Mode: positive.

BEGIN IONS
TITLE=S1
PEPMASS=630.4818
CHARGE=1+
85.1013 34 C6H13+
87.0442 14 C4H7O2+
89.0598 100 C4H9O2+
95.0857 4 C7H11+
99.1172 4
117.0911 8 C6H13O2+
131.0705 5 C6H11O3+
133.0860 73 C6H13O3+
175.0960 4 C8H15O4+
177.1123 27 C8H17O4+
221.1380 5 C10H21O5+
243.2320 7 C15H31O2+
415.2533 5 C18H39O10+
447.3470 4
613.4497 6 C31H65O11+ (loss of NH3)
630.4788 7 C31H68NO11+ (precursor)
END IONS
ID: [M+NH4]+ of C31H64O11; a weak lead is CCCCCCCCCCCOCCOCCOCCOCCOCCOCCOCCOCCOCCOCCO or something close to it. Class: Organooxygen compounds. (p = 0.57). Eluted at 5.3 min.
Chance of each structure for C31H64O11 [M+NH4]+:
CCCCCCCCCCCOCCOCCOCCOCCOCCOCCOCCOCCOCCOCCO, p=57%
other, p=43%

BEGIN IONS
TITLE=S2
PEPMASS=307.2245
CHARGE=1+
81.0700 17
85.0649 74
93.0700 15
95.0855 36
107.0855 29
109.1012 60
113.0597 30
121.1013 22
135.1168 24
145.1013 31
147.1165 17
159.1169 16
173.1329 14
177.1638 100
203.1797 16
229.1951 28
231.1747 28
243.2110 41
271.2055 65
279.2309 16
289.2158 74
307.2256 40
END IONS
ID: Low-mass fragments fit 147.1165 C11H15+, 113.0597 C6H9O2+, 109.1012 C8H13+, 107.0855 C8H11+, 95.0855 C7H11+, 93.0700 C7H9+, 85.0649 C5H9O+, 81.0700 C6H9+. Eluted at 5.1 min.

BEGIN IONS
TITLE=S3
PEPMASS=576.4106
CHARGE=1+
87.0442 14 C4H7O2+
89.0598 100 C4H9O2+
93.0699 3
121.0648 32 C8H9O+
131.0704 6 C6H11O3+
133.0859 77 C6H13O3+
147.0804 14 C10H11O+
149.0961 5 C10H13O+
165.0911 25 C10H13O2+
177.1124 24 C8H17O4+
191.1066 4 C12H15O2+
209.1174 9 C12H17O3+
221.1385 4 C10H21O5+
233.1900 34 C16H25O+
277.2158 49 C18H29O2+
321.2418 8
447.2591 17 C22H39O9+
447.3475 3
496.4207 5
559.3845 30 C30H55O9+ (loss of NH3)
576.4105 12 C30H58NO9+ (precursor)
END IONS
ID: Tentatively Anapoe-X-114, CC(C)(C)CC(C)(C)c1ccc(OCCOCCOCCOCCOCCOCCOCCOCCO)cc1 (C30H54O9, [M+NH4]+). (p = 0.53). Eluted at 5.2 min.
Chance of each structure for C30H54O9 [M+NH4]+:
Anapoe-X-114, CC(C)(C)CC(C)(C)c1ccc(OCCOCCOCCOCCOCCOCCOCCOCCO)cc1, p=53%
CCCCCCCCc1ccc(OCCOCCOCCOCCOCCOCCOCCOCCO)cc1, p=11%
other, p=36%

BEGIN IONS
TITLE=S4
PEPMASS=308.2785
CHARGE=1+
85.1013 24 C6H13+
89.0598 100
107.0703 6 C4H11O3+
133.0859 28
151.0966 91 C6H15O4+
291.2526 25 C16H35O4+ (loss of NH3)
END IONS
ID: [M+NH4]+ of C16H34O4; a weak lead is 2-[2-(2-decoxyethoxy)ethoxy]ethanol, CCCCCCCCCCOCCOCCOCCO or something close to it. Class: Organooxygen compounds. (p = 0.56). Eluted at 5.2 min.
Chance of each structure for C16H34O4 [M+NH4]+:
2-[2-(2-decoxyethoxy)ethoxy]ethanol, CCCCCCCCCCOCCOCCOCCO, p=56%
2-[2-[2-(8-methylnonoxy)ethoxy]ethoxy]ethanol, CC(C)CCCCCCCOCCOCCOCCO, p=11%
other, p=33%

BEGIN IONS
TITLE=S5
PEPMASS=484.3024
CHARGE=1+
75.0444 11 C3H7O2+
83.0856 7 C6H11+
89.0598 4 C4H9O2+
97.1011 7 C7H13+
98.9842 23 H4O4P+
111.1167 3
120.0117 6
126.0223 7
138.0220 98
155.0105 98 C3H8O5P+
164.0377 14
173.0208 5 C3H10O6P+
194.0480 12
198.0524 4 C5H13NO5P+
212.0589 44 C10H13O3P+•
216.0641 5 C5H15NO6P+
230.0696 9
343.2846 100 C20H39O4+
423.2509 25 C20H40O7P+ (loss of C2H7NO)
447.3483 4
466.2928 11 C22H45NO7P+ (loss of H2O)
484.2966 21
END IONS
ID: Tentatively the lipid LPE 17:0;O (C22H46NO8P, [M+H]+). A better scan would help confirm this. (p = 0.67). Eluted at 5.0 min.

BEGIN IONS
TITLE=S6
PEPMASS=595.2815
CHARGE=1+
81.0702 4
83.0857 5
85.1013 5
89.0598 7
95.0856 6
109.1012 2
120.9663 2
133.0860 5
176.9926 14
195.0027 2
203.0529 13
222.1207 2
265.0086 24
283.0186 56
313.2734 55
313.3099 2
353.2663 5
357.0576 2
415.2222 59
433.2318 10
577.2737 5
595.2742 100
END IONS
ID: Low-mass fragments fit 133.0860 C6H13O3+, 95.0856 C7H11+, 89.0598 C4H9O2+, 85.1013 C6H13+, 83.0857 C6H11+, 81.0702 C6H9+. Eluted at 5.0 min.

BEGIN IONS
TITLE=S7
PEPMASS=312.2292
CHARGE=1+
98.9842 100 H4O4P+
155.0468 19 C4H12O4P+
211.1094 15 C8H20O4P+
267.1717 10 C12H28O4P+ (loss of C2H7N)
END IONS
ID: Likely formula C14H31O4P ([M+NH4]+, ion C14H35NO4P+). Class: Organic phosphoric acids and derivatives. (p = 0.72). Eluted at 5.2 min.
Chance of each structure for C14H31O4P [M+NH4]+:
dibutyl hexyl phosphate, CCCCCCOP(=O)(OCCCC)OCCCC, p=11%
butyl ethyl octyl phosphate, CCCCCCCCOP(=O)(OCC)OCCCC, p=4%
other, p=85%

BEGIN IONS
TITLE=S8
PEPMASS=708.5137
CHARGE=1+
81.0701 10 C6H9+
83.0857 8 C6H11+
85.1013 8 C6H13+
87.0442 25 C4H7O2+
89.0598 100
95.0856 12 C7H11+
97.1012 7 C7H13+
109.1013 7 C8H13+
121.0648 18 C8H9O+
131.0704 9 C6H11O3+
133.0859 69
147.0805 14 C10H11O+
149.0962 6 C10H13O+
165.0912 12 C10H13O2+
175.0968 6 C8H15O4+
177.1124 19
233.1901 31 C16H25O+
277.2158 38 C18H29O2+
313.2729 8 C19H37O3+
321.2420 7 C20H33O3+
567.4984 85 C35H67O5+
691.4633 12
END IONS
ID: Best ion formula, uncertain: C37H75NO9P+. A better scan would help confirm this. (p = 0.70). Eluted at 5.2 min.

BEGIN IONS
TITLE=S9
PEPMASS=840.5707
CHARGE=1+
81.0703 12 C6H9+
83.0856 5 C6H11+
87.0443 34 C4H7O2+
89.0598 100 C4H9O2+
95.0856 17 C7H11+
109.1014 13 C8H13+
121.0647 14 C8H9O+
131.0704 11 C6H11O3+
133.0859 64 C6H13O3+
147.0804 13 C10H11O+
162.1279 25 C11H16N+
165.0918 9 C10H13O2+
175.0969 10 C8H15O4+
177.1124 19 C8H17O4+
233.1897 32 C16H25O+
260.1045 65 C15H16O4+•
277.2155 42 C18H29O2+
302.1507 13 C18H22O4+•
304.1662 12 C18H24O4+•
321.2418 10 C20H33O3+
579.5352 10 C37H71O4+
580.5382 60
END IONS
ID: Best ion formula, uncertain: C42H82NO15+. (p = 0.74). Eluted at 5.2 min.

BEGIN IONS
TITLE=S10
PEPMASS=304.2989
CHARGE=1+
91.0543 26 C7H7+
212.2374 16 C14H30N+ (loss of C7H8)
304.2996 100 C21H38N+ (precursor)
END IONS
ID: Best ion formula, uncertain: C21H38N+. Class: Benzene and substituted derivatives. (p = 0.84). Eluted at 5.3 min.

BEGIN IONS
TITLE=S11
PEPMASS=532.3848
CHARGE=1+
87.0442 11 C4H7O2+
89.0598 100
93.0700 4
121.0648 38 C8H9O+
131.0703 3
133.0860 77
147.0805 15 C10H11O+
149.0961 5 C10H13O+
165.0912 31 C10H13O2+
177.1124 23
191.1067 4 C12H15O2+
209.1173 14 C12H17O3+
221.1387 4
233.1901 35 C16H25O+
277.2159 46 C18H29O2+
315.1799 5 C16H27O6+
321.2421 12
403.2327 39 C20H35O8+
407.3361 4 C22H47O6+
452.3954 5
515.3581 47 C28H51O8+ (loss of NH3)
532.3820 11 C28H54NO8+ (precursor)
END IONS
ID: Likely CC(C)(C)CC(C)(C)c1ccc(OCCOCCOCCOCCOCCOCCOCCO)cc1 (C28H50O8, [M+NH4]+). Class: Benzene and substituted derivatives. (p = 0.78). Eluted at 5.3 min.
Chance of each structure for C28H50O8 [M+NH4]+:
CC(C)(C)CC(C)(C)c1ccc(OCCOCCOCCOCCOCCOCCOCCO)cc1, p=78%
other, p=22%

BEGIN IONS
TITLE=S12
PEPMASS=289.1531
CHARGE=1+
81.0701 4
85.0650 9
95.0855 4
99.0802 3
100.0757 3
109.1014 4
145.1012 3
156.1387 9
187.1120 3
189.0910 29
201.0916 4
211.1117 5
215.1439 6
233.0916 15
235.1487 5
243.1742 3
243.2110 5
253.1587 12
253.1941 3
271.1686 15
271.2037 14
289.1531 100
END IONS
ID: Probably not a sample metabolite as such: calcium adduct ion, CaC10H28NO4Na+. (p = 0.50). Eluted at 5.2 min.

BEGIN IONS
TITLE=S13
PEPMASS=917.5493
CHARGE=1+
81.0700 9 C6H9+
83.0857 7 C6H11+
85.1015 3
95.0856 11 C7H11+
97.1012 7 C7H13+
109.1012 8 C8H13+
121.1014 4
155.0103 9 C3H8O5P+
325.2742 6 C20H37O3+
327.2892 100 C20H39O3+
339.2897 91 C21H39O3+
341.3050 4 C21H41O3+
END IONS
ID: Best ion formula, uncertain: C44H87O15P2+. (p = 0.72). Eluted at 5.3 min.

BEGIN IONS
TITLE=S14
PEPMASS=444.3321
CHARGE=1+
83.0857 4
89.0598 59
93.0700 5 C7H9+
101.0962 6 C6H13O+
121.0648 55 C8H9O+
133.0860 49
147.0805 9 C10H11O+
165.0912 41 C10H13O2+
177.1126 8
199.0730 20
209.1174 17 C12H17O3+
227.1278 5 C12H19O4+
233.1901 15 C16H25O+
271.1537 3
277.2159 17
299.1613 17
315.1801 100 C16H27O6+
399.2508 10
427.3056 31 C24H43O6+ (loss of NH3)
END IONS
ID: Likely CC(C)(C)CC(C)(C)c1ccc(OCCOCCOCCOCCOCCO)cc1 (C24H42O6, [M+NH4]+). Class: Benzene and substituted derivatives. (p = 0.76). Eluted at 5.3 min.
Chance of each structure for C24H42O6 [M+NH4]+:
CC(C)(C)CC(C)(C)c1ccc(OCCOCCOCCOCCOCCO)cc1, p=76%
other, p=24%

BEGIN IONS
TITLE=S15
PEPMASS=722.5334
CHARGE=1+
81.0701 8 C6H9+
83.0857 10 C6H11+
85.1014 8 C6H13+
87.0442 4
89.0598 13
95.0856 12 C7H11+
97.1013 9 C7H13+
109.1013 8 C8H13+
111.1167 3
123.1170 4 C9H15+
133.0859 9
247.2055 3
291.2315 5 C19H31O2+
313.2726 4 C19H37O3+
327.2895 6 C20H39O3+
581.5142 100 C36H69O5+
END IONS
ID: Best ion formula, uncertain: C38H77NO9P+. (p = 0.65). Eluted at 5.3 min.

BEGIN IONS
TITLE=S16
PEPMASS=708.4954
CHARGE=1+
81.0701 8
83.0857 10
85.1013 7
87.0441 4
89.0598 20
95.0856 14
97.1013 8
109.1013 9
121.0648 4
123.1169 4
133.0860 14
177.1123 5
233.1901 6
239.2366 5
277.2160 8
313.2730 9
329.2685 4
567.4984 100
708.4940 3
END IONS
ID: Low-mass fragments fit 133.0860 C6H13O3+, 109.1013 C8H13+, 97.1013 C7H13+, 95.0856 C7H11+, 89.0598 C4H9O2+, 85.1013 C6H13+, 83.0857 C6H11+, 81.0701 C6H9+. Eluted at 5.2 min.

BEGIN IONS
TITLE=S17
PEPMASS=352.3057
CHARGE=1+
81.0701 5 C6H9+
83.0857 5 C6H11+
85.1013 16 C6H13+
89.0598 75
107.0703 5 C4H11O3+
107.0857 4
109.1012 12 C8H13+
122.1092 7
123.1168 17 C9H15+
133.0859 35
147.1167 5 C11H15+
151.0965 5 C6H15O4+
155.1432 6 C10H19O+
177.1123 10
185.1537 18 C11H21O2+
193.1227 6
195.1227 46 C8H19O5+
255.2104 4
272.2134 14
301.2155 100
318.2183 5
335.2787 35 C18H39O5+ (loss of NH3)
END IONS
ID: The ion is C18H42NO5+. Class: Organooxygen compounds. (p = 0.99). Eluted at 5.2 min.

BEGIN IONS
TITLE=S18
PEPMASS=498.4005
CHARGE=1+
85.1013 52 C6H13+
87.0442 4 C4H7O2+
89.0598 100 C4H9O2+
99.1169 5 C7H15+
103.0755 4
117.0910 4
131.0706 4
133.0860 68 C6H13O3+
177.1122 29 C8H17O4+
199.2055 5 C13H27O+
221.1382 4
239.1495 4
243.2318 6 C15H31O2+
283.1747 22 C12H27O7+
327.2014 10 C14H31O8+
447.3460 6
481.3746 14 C25H53O8+ (loss of NH3)
END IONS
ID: [M+NH4]+ of C25H52O8; a weak lead is CCCCCCCCCCCOCCOCCOCCOCCOCCOCCOCCO or something close to it. Class: Organooxygen compounds. (p = 0.55). Eluted at 5.4 min.
Chance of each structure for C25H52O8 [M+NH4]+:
CCCCCCCCCCCOCCOCCOCCOCCOCCOCCOCCO, p=55%
other, p=45%

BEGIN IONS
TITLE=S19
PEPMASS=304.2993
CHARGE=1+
91.0543 39 C7H7+
212.2374 24 C14H30N+ (loss of C7H8)
304.2993 100 C21H38N+ (precursor)
END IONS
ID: [M]+ of C21H38N; a weak lead is Benzododecinium, CCCCCCCCCCCC[N+](C)(C)Cc1ccccc1 or something close to it. Class: Benzene and substituted derivatives. (p = 0.63). Eluted at 5.2 min.
Chance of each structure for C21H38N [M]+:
Benzododecinium, CCCCCCCCCCCC[N+](C)(C)Cc1ccccc1, p=63%
other, p=37%

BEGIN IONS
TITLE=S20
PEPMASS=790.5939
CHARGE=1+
87.0442 4
99.0805 6 C6H11O+
101.0961 4 C6H13O+
115.0754 19 C6H11O2+
117.0911 100 C6H13O2+
157.1224 3
175.1330 45 C9H19O3+
233.1747 17 C12H25O4+
291.2156 5 C15H31O5+
447.3470 9
END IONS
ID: Likely CC(O)COC(C)COC(C)COC(C)COC(C)COC(C)COC(C)COC(C)COC(C)COC(C)COC(C)COC(C)COC(C)CO (C39H80O14, [M+NH4]+). Class: Organooxygen compounds. (p = 0.76). Eluted at 5.1 min.
Chance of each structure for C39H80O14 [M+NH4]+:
CC(O)COC(C)COC(C)COC(C)COC(C)COC(C)COC(C)COC(C)COC(C)COC(C)COC(C)COC(C)COC(C)CO, p=76%
other, p=24%

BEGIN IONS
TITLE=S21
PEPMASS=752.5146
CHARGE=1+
87.0442 28 C4H7O2+
89.0598 100 C4H9O2+
121.0648 16 C8H9O+
131.0703 9 C6H11O3+
133.0859 81 C6H13O3+
135.0806 3
147.0805 16 C10H11O+
149.0961 7 C10H13O+
163.1116 3
165.0910 11 C10H13O2+
175.0968 8 C8H15O4+
177.1124 24 C8H17O4+
191.1068 4 C12H15O2+
221.1386 4 C10H21O5+
233.1900 30 C16H25O+
259.2055 5 C18H27O+
277.2159 41 C18H29O2+
321.2423 8 C20H33O3+
330.3359 4
447.3492 5
735.4899 12 C38H71O13+ (loss of NH3)
752.5168 19 C38H74NO13+ (precursor)
END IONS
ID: Tentatively CC(C)(C)CC(C)(C)c1ccc(OCCOCCOCCOCCOCCOCCOCCOCCOCCOCCOCCOCCO)cc1 (C38H70O13, [M+NH4]+). (p = 0.59). Eluted at 5.2 min.
Chance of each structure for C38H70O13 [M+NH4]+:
CC(C)(C)CC(C)(C)c1ccc(OCCOCCOCCOCCOCCOCCOCCOCCOCCOCCOCCOCCO)cc1, p=59%
CCCCCCCCc1ccc(OCCOCCOCCOCCOCCOCCOCCOCCOCCOCCOCCOCCO)cc1, p=8%
other, p=33%

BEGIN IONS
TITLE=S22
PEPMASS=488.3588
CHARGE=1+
87.0442 8 C4H7O2+
89.0598 100
93.0700 6 C7H9+
121.0649 61 C8H9O+
133.0860 72
147.0805 15 C10H11O+
149.0960 3
165.0911 51 C10H13O2+
177.1124 21
191.1067 3
209.1173 18 C12H17O3+
233.1901 30 C16H25O+
253.1432 4
271.1533 6 C14H23O5+
277.2159 47
315.1800 5 C16H27O6+
321.2423 7
359.2067 79 C18H31O7+
447.3457 3
471.3318 50 C26H47O7+ (loss of NH3)
488.3590 5 C26H50NO7+ (precursor)
END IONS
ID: Likely CC(C)(C)CC(C)(C)c1ccc(OCCOCCOCCOCCOCCOCCO)cc1 (C26H46O7, [M+NH4]+). Class: Benzene and substituted derivatives. (p = 0.78). Eluted at 5.3 min.
Chance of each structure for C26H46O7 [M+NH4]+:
CC(C)(C)CC(C)(C)c1ccc(OCCOCCOCCOCCOCCOCCO)cc1, p=78%
other, p=22%

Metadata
Organism: Amycolatopsis
Mass spectrometer: Q-Exactive
Preparation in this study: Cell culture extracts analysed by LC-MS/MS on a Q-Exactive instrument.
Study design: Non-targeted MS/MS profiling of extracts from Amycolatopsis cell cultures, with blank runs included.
Method: Q-Exactive LC-MS/MS
Material: cell culture extract
Data set: Amycolatopsis Extracts
MassIVE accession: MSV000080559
